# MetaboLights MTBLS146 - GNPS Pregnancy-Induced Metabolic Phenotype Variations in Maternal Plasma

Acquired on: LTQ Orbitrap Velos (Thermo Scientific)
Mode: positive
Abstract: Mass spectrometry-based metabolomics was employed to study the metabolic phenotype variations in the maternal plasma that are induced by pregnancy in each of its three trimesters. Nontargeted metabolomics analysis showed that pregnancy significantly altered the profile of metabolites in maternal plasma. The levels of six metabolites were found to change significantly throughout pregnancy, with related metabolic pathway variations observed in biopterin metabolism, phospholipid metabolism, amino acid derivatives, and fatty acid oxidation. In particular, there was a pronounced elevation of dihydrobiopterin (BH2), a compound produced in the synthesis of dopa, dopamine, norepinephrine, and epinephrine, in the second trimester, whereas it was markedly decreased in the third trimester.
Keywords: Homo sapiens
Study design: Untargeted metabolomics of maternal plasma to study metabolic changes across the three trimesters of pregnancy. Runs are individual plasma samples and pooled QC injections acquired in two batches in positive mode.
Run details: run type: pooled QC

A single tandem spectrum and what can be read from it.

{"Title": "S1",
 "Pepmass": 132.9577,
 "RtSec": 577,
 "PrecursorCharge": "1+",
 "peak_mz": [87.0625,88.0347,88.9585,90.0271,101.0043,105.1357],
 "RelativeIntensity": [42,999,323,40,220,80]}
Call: Likely inorganic or metal-containing ion. This scan alone may not settle the call. Estimated probability 0.72.
